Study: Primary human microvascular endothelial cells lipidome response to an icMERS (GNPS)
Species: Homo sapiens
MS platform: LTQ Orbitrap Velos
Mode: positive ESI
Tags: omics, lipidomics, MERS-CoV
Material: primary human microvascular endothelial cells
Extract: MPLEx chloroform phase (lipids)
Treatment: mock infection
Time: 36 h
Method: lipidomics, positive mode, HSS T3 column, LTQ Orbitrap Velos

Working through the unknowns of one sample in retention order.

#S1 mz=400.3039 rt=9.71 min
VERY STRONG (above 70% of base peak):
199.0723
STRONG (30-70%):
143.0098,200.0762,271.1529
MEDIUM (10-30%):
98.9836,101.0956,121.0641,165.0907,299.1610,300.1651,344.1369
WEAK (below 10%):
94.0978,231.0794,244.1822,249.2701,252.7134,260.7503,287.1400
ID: Composition C22H42NO5+; not identified further. This scan alone may not settle the call. Some main peaks are unassigned, so the spectrum may be mixed.

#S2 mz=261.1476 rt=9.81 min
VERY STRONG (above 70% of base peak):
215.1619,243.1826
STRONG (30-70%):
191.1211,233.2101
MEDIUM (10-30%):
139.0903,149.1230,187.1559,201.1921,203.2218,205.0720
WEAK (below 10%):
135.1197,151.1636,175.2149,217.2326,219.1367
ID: Composition C16H21O3+; not identified further. This scan alone may not settle the call. Some main peaks are unassigned, so the spectrum may be mixed.

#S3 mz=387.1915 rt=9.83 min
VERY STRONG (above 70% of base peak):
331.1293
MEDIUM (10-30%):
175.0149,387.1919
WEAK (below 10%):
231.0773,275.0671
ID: Precursor loses C4H8 to 331.1293. Candidate ion formulas, none certain: C19H32O6P+ (score 0.54, explains 100%); C24H28NaO3+ (score 0.08, explains 100%). Top candidate: [M+H]+ of C19H31O6P. Under C19H32O6P+: main product ions: 331.1293 C15H24O6P+, 275.0671 C11H16O6P+, 231.0773 C10H16O4P+, 175.0149 C6H8O4P+. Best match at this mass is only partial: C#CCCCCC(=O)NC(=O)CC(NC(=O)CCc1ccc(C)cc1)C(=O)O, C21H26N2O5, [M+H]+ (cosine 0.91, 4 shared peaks).

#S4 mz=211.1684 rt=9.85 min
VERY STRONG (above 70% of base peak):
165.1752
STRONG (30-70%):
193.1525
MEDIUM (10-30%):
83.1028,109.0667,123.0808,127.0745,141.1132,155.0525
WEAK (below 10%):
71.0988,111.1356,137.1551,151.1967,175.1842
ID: Composition C13H23O2+; not identified further. This scan alone may not settle the call. Some main peaks are unassigned, so the spectrum may be mixed.

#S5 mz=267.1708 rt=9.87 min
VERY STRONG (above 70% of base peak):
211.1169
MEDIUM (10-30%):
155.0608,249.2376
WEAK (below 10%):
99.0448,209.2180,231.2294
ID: Ion formula probably C12H28O4P+. This scan alone may not settle the call. Some main peaks are unassigned, so the spectrum may be mixed.

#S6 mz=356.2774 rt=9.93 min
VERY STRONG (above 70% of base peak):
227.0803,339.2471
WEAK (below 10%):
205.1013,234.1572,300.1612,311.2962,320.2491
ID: Ion formula probably C20H38NO4+. Some main peaks are unassigned, so the spectrum may be mixed.

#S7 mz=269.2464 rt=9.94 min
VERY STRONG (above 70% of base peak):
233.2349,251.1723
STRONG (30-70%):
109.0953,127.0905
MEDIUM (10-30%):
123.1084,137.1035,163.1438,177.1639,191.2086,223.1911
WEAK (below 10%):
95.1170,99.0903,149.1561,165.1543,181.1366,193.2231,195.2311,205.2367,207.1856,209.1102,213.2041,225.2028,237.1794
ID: Composition C17H33O2+; not identified further. This scan alone may not settle the call. Some main peaks are unassigned, so the spectrum may be mixed.

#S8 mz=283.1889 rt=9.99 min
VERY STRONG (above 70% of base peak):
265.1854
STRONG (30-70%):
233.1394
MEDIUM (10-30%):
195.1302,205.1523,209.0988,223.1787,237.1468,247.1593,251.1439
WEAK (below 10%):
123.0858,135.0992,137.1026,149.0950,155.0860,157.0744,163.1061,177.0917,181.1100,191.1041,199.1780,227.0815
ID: Ion formula probably C16H27O4+. This scan alone may not settle the call. Some main peaks are unassigned, so the spectrum may be mixed.

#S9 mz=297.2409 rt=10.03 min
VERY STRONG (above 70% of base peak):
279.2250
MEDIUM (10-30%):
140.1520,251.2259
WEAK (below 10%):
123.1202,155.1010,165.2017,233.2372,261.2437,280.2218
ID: Ion formula probably C18H33O3+. Some main peaks are unassigned, so the spectrum may be mixed.

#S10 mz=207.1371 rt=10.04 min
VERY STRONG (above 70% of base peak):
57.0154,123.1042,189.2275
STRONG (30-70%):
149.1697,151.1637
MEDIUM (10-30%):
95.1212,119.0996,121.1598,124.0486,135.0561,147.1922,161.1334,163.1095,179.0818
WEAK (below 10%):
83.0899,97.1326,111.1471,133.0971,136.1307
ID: Composition C13H19O2+; not identified further. This scan alone may not settle the call. Some main peaks are unassigned, so the spectrum may be mixed.

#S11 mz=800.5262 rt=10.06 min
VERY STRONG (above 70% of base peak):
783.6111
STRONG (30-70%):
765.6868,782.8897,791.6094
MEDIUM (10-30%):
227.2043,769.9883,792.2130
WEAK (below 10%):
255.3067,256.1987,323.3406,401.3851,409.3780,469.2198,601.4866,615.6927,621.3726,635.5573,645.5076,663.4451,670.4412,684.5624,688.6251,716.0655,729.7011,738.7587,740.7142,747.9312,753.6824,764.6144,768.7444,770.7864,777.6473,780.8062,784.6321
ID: Ion formula probably C42H70N7O8+. This ion alone may not settle the call. Some main peaks are unassigned, so the spectrum may be mixed.

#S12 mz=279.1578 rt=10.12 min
VERY STRONG (above 70% of base peak):
149.0229 [C8H5O3+ (C8H18O lost)]
WEAK (below 10%):
137.0956 [C9H13O+ (C7H10O3 lost)],261.2208
ID: Likely formula C16H22O4 ([M+H]+, ion C16H23O4+). Likely class: Benzene and substituted derivatives. Estimated probability 0.98.
Structure candidates for C16H22O4 [M+H]+, most likely first: 30% Dibutyl phthalate, CCCCOC(=O)c1ccccc1C(=O)OCCCC; 7% Diisobutyl phthalate, CC(C)COC(=O)c1ccccc1C(=O)OCC(C)C; 5% MEHP, CCCCC(CC)COC(=O)c1ccccc1C(=O)O; 58% something else

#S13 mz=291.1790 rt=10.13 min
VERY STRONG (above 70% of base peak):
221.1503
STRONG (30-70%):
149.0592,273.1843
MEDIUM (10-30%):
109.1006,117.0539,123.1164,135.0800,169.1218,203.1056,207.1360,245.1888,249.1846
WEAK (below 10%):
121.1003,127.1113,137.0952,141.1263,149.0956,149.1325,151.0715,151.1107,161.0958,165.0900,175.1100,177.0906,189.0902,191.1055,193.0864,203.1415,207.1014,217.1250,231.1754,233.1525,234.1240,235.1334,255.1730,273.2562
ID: Ion formula probably C14H27O6+. This spectrum alone may not be enough to confirm it.

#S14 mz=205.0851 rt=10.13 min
VERY STRONG (above 70% of base peak):
205.0854 [precursor]
STRONG (30-70%):
135.0799 [C9H11O+ (C3H2O2 lost)],149.0592 [C9H9O2+ (C3H4O lost)]
MEDIUM (10-30%):
109.1006,121.1006 [C9H13+ (C3O3 lost)],135.1163,149.0955 [C10H13O+ (C2O2 lost)],149.1318,163.1107,163.1473,177.0538 [C10H9O3+ (C2H4 lost)],177.0904 [C11H13O2+ (CO lost)],177.1266
WEAK (below 10%):
95.0847,97.1005,97.1267,107.0483 [C7H7O+ (C5H6O2 lost)],107.0851 [C8H11+ (C4H2O3 lost)],121.0655,123.1167,133.0639 [C9H9O+ (C3H4O2 lost)],144.9633,145.1857,147.1697,159.0799 [C11H11O+ (CH2O2 lost)],159.1167,163.0749 [C10H11O2+ (C2H2O lost)],172.0645,187.1110,187.1475
ID: Composition C12H13O3+; not identified further. This scan alone may not settle the call. Estimated probability 0.92.

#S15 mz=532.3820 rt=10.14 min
VERY STRONG (above 70% of base peak):
133.0855,278.2185
STRONG (30-70%):
121.0643 [C8H9O+],165.0905 [C10H13O2+],233.1892 [C16H25O+],234.1927,277.2154 [C18H29O2+]
MEDIUM (10-30%):
122.0677,134.0888,147.0800 [C10H11O+],148.0835,166.0938,177.1115,209.1167 [C12H17O3+],210.1201
WEAK (below 10%):
93.0694,140.1427,149.0958 [C10H13O+],163.1114,178.1152,191.1059,322.2447,393.3215,404.2336,420.3342
ID: Tentatively CC(C)(C)CC(C)(C)c1ccc(OCCOCCOCCOCCOCCOCCOCCO)cc1 or a related isomer (C28H50O8, [M+NH4]+). Estimated probability 0.52.
Structure candidates for C28H50O8 [M+NH4]+, most likely first: 41% CC(C)(C)CC(C)(C)c1ccc(OCCOCCOCCOCCOCCOCCOCCO)cc1; 3% CCCCCC(C)(C)c1ccc(OCCOCCOCCOCCOCCOCCOCCO)cc1; 56% something else

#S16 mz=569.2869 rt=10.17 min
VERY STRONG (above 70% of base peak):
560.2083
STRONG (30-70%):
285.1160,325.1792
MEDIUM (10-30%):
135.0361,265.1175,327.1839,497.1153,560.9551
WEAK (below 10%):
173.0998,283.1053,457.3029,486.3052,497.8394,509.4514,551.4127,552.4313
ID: Ion formula probably C36H41O6+. This scan alone may not settle the call. Some main peaks are unassigned, so the spectrum may be mixed.
